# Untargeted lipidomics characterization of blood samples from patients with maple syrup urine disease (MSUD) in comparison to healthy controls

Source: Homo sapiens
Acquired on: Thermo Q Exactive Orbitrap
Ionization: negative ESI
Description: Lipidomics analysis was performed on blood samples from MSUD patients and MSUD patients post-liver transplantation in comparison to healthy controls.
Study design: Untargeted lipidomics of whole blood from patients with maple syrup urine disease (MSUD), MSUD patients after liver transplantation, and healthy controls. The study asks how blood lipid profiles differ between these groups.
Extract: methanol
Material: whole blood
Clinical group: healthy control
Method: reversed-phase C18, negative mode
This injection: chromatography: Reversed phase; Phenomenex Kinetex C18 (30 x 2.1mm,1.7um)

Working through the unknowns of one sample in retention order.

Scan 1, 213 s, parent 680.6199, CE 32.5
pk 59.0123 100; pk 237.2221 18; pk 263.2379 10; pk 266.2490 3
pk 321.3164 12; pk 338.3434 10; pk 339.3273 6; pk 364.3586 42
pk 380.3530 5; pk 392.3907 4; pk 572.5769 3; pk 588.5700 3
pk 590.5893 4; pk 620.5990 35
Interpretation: The ion is C42H82NO5-. Class: Sphingolipids. Estimated probability 1.00.
Peak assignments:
620.5990 C40H78NO3- (loss of C2H4O2)
380.3530 C24H46NO2-
364.3586 C24H46NO-
339.3273 C22H43O2-
321.3164 C22H41O-
263.2379 C18H31O-
237.2221 C16H29O-

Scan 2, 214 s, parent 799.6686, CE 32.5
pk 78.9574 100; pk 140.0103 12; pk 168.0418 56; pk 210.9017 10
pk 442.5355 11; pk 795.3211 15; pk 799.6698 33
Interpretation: Ion formula probably C46H92N2O6P-. This ion alone may not settle the call. Some main peaks are unassigned, so the spectrum may be mixed.

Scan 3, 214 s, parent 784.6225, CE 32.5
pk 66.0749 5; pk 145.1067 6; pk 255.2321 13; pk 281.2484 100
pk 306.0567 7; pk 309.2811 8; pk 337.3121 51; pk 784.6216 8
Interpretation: Tentatively the lipid PE O-40:2 (C45H88NO7P, [M-H]-). Estimated probability 0.68.
Peak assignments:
784.6216 C45H87NO7P- (precursor)
281.2484 C18H33O2-
255.2321 C16H31O2-

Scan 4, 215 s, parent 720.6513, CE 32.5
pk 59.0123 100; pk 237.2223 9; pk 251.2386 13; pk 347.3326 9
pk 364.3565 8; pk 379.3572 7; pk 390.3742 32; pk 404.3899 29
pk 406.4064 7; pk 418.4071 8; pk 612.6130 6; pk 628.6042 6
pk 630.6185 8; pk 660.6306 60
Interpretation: The ion is C45H86NO5-. Class: Sphingolipids. Estimated probability 0.97.
Peak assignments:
660.6306 C43H82NO3- (loss of C2H4O2)
630.6185 C42H80NO2- (loss of C3H6O3)
628.6042 C42H78NO2- (loss of C3H8O3)
404.3899 C27H50NO-
390.3742 C26H48NO-
379.3572 C25H47O2-
251.2386 C17H31O-
237.2223 C16H29O-

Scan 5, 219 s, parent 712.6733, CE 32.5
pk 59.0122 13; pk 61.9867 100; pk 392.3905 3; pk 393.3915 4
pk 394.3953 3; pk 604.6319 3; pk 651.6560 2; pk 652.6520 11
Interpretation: Ion formula probably C44H88NO5-. What was isolated is the M+2 isotope of that ion. The spectrum may be mixed.

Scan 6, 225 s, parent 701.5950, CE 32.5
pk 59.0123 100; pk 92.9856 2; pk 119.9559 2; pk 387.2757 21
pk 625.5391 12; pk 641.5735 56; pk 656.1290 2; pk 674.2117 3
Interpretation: Precursor loses C2H4O2 to 641.5735. Formula candidates: C42H77N4O4- 0.11. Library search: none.

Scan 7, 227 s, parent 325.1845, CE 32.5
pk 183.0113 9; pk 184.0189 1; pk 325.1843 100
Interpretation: C18H29O3S-; most likely C18H30O3S as [M-H]-. No structure assigned. Class: Benzene and substituted derivatives. Estimated probability 1.00.
Peak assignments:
325.1843 C18H29O3S- (precursor)
183.0113 C8H7O3S-
Candidates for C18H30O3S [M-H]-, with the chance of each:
0.15 4-dodecan-3-ylbenzenesulfonic acid, CCCCCCCCCC(CC)c1ccc(S(=O)(=O)O)cc1
0.12 4-dodecan-6-ylbenzenesulfonic acid, CCCCCCC(CCCCC)c1ccc(S(=O)(=O)O)cc1
0.06 4-dodecan-2-ylbenzenesulfonic acid, CCCCCCCCCCC(C)c1ccc(S(=O)(=O)O)cc1
0.05 Dodecylbenzenesulfonic acid, CCCCCCCCCCCCc1ccc(S(=O)(=O)O)cc1
0.62 something else

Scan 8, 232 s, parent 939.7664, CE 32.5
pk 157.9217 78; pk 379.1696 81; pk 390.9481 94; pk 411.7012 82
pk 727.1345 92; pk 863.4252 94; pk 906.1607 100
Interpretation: Ion formula probably C59H103O8-. Some main peaks are unassigned, so the spectrum may be mixed.

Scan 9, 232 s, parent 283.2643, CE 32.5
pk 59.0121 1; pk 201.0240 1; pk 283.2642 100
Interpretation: Ion formula probably C18H35O2-. May be an in-source fragment.

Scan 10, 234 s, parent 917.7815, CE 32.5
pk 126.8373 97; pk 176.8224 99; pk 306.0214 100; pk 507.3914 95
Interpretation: Ion formula probably C57H105O8-. Some main peaks are unassigned, so the spectrum may be mixed.

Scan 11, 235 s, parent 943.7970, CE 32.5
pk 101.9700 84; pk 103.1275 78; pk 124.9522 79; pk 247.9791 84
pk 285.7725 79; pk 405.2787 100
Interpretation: Ion formula probably C59H107O8-.

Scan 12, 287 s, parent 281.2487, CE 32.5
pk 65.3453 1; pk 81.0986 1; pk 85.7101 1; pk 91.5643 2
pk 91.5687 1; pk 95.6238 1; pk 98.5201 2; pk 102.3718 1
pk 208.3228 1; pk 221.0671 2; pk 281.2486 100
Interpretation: The ion is C18H33O2-. This scan alone may not settle the call.
